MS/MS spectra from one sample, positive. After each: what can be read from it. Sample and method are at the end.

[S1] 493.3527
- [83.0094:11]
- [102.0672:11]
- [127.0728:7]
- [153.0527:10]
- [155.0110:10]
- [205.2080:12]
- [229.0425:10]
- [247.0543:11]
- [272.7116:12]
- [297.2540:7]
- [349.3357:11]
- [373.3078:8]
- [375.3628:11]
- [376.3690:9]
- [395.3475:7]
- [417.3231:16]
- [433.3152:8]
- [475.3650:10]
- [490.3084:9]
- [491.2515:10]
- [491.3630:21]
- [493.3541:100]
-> Best ion formula, uncertain: C27H50NaO6+. This scan alone may not settle the call. RT = 489 s

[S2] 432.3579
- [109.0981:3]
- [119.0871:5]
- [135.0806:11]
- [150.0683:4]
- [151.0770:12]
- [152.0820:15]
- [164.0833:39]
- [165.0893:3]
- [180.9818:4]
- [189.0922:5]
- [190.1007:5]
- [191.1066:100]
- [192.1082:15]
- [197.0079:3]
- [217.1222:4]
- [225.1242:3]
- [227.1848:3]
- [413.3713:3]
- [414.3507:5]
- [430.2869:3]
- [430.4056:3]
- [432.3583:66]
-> Tentative formulas, best first: C26H46N3O2+ (score 0.78, explains 58%). Top candidate: [M+H]+ of C26H45N3O2. Under C26H46N3O2+: main product ions: 414.3507 C26H44N3O+, 191.1066 C12H15O2+, 189.0922 C12H13O2+, 152.0820 C7H10N3O+, 135.0806 C9H11O+. RT = 506 s

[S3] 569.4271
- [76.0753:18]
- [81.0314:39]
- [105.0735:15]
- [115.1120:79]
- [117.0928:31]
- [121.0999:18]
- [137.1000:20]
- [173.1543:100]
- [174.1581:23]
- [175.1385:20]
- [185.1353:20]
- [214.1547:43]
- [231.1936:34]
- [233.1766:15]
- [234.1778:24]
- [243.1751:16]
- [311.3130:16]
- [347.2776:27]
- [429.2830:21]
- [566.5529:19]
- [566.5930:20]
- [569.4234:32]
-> By mass alone: 173.1543 C10H21O2+, 76.0753 C3H10NO+. RT = 513 s

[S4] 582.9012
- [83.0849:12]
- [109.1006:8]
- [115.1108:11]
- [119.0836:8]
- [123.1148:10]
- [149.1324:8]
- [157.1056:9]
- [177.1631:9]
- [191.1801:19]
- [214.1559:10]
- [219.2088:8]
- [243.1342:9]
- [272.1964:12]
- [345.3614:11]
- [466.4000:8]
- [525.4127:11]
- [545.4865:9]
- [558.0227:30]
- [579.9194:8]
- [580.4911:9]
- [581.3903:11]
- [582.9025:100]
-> By mass alone: 149.1324 C11H17+, 109.1006 C8H13+, 83.0849 C6H11+. RT = 515 s

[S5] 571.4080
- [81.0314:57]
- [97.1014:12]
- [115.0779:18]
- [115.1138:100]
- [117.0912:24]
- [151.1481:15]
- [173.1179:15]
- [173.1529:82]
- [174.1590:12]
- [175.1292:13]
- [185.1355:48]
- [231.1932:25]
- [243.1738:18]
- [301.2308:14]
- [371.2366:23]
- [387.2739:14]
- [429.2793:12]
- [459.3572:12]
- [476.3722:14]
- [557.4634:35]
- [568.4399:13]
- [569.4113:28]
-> By mass alone: 173.1179 C9H17O3+, 151.1481 C11H19+, 97.1014 C7H13+. RT = 512 s

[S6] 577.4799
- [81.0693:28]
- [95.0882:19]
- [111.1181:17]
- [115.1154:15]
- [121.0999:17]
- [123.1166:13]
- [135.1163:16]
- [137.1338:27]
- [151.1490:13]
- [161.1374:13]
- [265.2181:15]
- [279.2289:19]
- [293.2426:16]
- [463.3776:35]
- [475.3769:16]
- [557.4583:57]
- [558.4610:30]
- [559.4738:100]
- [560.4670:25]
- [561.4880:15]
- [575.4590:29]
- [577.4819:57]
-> Best ion formula, uncertain: C36H65O5+. This scan alone may not settle the call. RT = 513 s

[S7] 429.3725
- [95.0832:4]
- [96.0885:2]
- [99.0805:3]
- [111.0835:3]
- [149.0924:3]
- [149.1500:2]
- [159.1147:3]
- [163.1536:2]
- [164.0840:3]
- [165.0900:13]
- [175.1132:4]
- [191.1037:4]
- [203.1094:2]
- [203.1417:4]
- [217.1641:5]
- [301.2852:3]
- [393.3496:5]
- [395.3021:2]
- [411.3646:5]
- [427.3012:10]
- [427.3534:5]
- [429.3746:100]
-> Best ion formula, uncertain: C29H49O2+. RT = 514 s

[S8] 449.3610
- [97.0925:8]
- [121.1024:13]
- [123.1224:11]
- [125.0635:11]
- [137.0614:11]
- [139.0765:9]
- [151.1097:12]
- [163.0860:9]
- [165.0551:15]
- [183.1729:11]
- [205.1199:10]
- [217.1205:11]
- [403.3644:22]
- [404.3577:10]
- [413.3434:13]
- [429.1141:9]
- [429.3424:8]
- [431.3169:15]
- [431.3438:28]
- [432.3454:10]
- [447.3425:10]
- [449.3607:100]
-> Best ion formula, uncertain: C28H49O4+. This scan alone may not settle the call. RT = 504 s

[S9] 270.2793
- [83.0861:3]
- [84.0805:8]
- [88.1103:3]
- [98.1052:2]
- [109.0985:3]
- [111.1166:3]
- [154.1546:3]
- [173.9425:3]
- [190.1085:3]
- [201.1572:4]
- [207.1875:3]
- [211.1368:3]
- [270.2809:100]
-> Best ion formula, uncertain: C17H36NO+. RT = 493 s

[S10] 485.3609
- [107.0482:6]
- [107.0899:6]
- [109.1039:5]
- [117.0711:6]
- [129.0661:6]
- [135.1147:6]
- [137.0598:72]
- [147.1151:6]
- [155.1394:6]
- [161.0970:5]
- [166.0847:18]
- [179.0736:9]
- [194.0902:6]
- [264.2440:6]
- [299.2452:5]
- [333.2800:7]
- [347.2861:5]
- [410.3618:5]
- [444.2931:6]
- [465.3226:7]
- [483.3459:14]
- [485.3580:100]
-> Best ion formula, uncertain: C29H50NaO4+. This ion alone may not settle the call. (p = 0.89). RT = 513 s.
Peak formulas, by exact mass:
  485.3580 precursor
  333.2800 C22H37O2+
  161.0970 C11H13O+
  137.0598 C8H9O2+

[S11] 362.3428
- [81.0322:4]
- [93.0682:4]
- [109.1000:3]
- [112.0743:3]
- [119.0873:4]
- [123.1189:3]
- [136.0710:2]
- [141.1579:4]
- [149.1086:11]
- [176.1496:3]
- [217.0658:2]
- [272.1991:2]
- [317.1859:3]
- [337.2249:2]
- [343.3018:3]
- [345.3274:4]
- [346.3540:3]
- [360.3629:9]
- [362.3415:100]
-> The ion is C24H44NO+. This scan alone may not settle the call. RT = 495 s

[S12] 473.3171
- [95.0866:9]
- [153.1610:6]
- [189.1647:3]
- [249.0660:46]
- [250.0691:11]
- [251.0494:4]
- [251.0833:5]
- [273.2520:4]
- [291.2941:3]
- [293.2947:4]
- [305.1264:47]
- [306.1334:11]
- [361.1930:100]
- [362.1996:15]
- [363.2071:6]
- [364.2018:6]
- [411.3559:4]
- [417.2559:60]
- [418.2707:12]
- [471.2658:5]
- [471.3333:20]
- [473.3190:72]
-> C29H46O3P+; most likely C29H45O3P as [M+H]+. No structure assigned. Class: Benzene and substituted derivatives. (p = 0.90). RT = 504 s.
Peak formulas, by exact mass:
  473.3190 precursor
  417.2559 C25H38O3P+
  363.2071 C21H32O3P+
  362.1996 C21H31O3P+•
  361.1930 C21H30O3P+
  251.0833 C13H16O3P+
  95.0866 C7H11+
Chance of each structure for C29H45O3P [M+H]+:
  0.25 CC(C)(C)c1ccc(OP(C)(=O)Oc2ccc(C(C)(C)C)cc2C(C)(C)C)c(C(C)(C)C)c1
  0.14 bis(2,4-ditert-butylphenyl) methyl phosphite, COP(Oc1ccc(C(C)(C)C)cc1C(C)(C)C)Oc1ccc(C(C)(C)C)cc1C(C)(C)C
  0.11 Cc1cc(C(C)(C)C)c(OP(O)Oc2ccc(C(C)(C)C)cc2C(C)(C)C)c(C(C)(C)C)c1
  0.50 other

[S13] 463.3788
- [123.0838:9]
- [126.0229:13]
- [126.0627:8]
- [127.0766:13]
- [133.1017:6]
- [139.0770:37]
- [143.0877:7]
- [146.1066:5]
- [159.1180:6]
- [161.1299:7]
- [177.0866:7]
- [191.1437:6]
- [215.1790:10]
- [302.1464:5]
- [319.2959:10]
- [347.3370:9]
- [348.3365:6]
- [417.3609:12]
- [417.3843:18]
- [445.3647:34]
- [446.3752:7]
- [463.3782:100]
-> Best ion formula, uncertain: C29H51O4+. RT = 510 s

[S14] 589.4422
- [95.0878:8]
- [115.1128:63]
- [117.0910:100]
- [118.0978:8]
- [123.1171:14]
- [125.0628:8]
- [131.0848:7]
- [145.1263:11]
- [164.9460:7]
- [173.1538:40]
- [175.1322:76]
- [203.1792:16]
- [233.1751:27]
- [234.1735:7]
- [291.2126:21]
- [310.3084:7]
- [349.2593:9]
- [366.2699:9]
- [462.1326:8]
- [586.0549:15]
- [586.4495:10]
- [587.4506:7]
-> Best ion formula, uncertain: C36H61O6+. This scan alone may not settle the call. (p = 0.51). RT = 522 s.
Peak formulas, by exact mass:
  349.2593 C18H37O6+
  291.2126 C22H27+
  233.1751 C12H25O4+
  203.1792 C15H23+
  175.1322 C9H19O3+
  173.1538 C10H21O2+
  131.0848 C10H11+
  123.1171 C9H15+
  117.0910 C6H13O2+
  115.1128 C7H15O+

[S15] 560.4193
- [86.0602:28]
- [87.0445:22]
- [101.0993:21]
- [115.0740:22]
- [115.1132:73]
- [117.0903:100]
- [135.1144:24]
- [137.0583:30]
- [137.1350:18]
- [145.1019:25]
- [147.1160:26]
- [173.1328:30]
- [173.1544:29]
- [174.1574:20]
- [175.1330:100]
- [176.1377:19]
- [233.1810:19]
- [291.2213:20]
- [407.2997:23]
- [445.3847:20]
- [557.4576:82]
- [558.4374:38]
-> By mass alone: 173.1544 C10H21O2+, 173.1328 C13H17+, 145.1019 C11H13+, 87.0445 C4H7O2+, 86.0602 C4H8NO+. RT = 513 s

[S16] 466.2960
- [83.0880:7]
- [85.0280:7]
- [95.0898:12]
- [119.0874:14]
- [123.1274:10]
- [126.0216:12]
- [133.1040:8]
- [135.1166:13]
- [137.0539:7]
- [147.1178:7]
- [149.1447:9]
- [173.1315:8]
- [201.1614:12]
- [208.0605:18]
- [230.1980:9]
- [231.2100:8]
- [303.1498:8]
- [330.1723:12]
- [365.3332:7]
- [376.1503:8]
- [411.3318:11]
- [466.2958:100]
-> Best ion formula, uncertain: C26H44NO4S+. This scan alone may not settle the call. RT = 490 s

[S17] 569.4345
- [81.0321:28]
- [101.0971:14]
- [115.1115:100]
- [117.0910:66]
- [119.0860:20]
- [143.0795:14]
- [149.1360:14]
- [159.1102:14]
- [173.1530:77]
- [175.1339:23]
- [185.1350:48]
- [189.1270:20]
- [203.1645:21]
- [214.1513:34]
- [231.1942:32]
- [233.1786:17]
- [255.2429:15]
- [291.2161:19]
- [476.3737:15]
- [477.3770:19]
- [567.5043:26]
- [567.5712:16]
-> Tentatively Lutein, CC(C=CC=C(C)C=CC1=C(C)CC(O)CC1(C)C)=CC=CC=C(C)C=CC=C(C)C=CC1C(C)=CC(O)CC1(C)C or a related isomer (C40H56O2, [M+H]+). RT = 514 s

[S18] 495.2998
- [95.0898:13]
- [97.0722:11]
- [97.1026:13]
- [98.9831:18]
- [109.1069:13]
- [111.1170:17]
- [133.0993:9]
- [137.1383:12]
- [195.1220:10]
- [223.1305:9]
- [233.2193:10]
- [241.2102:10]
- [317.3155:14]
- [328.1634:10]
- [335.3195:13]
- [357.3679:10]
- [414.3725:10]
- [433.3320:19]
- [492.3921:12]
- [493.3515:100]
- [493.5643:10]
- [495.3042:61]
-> By mass alone: 111.1170 C8H15+. RT = 505 s

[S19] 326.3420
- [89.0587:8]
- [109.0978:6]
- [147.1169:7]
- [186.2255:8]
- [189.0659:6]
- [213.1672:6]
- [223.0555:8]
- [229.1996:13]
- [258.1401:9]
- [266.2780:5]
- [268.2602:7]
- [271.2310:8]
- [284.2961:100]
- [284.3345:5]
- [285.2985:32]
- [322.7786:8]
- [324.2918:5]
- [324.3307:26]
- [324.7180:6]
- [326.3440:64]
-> Best ion formula, uncertain: C21H44NO+. (p = 0.78). RT = 507 s.
Peak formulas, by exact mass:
  326.3440 precursor
  284.2961 C18H38NO+
Chance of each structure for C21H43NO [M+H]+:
  0.10 N-propan-2-yloctadecanamide, CCCCCCCCCCCCCCCCCC(=O)NC(C)C
  0.90 other

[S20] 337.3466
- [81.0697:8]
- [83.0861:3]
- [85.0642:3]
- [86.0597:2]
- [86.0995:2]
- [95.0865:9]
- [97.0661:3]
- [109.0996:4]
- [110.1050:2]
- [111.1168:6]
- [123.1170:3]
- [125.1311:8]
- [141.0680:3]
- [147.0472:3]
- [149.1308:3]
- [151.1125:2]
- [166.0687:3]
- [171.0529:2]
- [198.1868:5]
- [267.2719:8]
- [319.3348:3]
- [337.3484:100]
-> Best ion formula, uncertain: C23H45O+. This scan alone may not settle the call. RT = 520 s

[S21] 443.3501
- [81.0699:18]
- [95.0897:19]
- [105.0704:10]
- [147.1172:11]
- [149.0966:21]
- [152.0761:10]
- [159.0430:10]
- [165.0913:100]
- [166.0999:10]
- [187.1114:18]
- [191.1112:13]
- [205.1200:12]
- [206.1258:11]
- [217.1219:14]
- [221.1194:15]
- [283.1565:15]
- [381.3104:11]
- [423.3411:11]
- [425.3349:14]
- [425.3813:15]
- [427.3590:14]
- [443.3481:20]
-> Best ion formula, uncertain: C29H47O3+. (p = 0.81). RT = 498 s.
Peak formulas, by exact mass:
  443.3481 precursor
  217.1219 C14H17O2+
  187.1114 C13H15O+
  166.0999 C10H14O2+•
  165.0913 C10H13O2+
  149.0966 C10H13O+
  147.1172 C11H15+
  105.0704 C8H9+
  81.0699 C6H9+

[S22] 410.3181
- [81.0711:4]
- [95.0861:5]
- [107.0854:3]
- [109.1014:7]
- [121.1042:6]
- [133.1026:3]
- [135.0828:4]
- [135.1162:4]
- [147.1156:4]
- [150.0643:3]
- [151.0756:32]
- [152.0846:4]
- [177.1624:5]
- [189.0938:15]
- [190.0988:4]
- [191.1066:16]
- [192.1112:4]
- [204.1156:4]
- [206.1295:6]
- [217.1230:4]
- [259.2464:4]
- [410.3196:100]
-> By mass alone: 135.1162 C10H15+, 109.1014 C8H13+, 107.0854 C8H11+, 95.0861 C7H11+. RT = 510 s

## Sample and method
Sample origin: Homo sapiens
Acquired on: maXis impact HD
Method: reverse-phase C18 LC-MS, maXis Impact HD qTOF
Extract: 90% ethanol-water
Material: stool (fecal swab)
Data set: American Gut Phase 1 - Metabolomics
Accession: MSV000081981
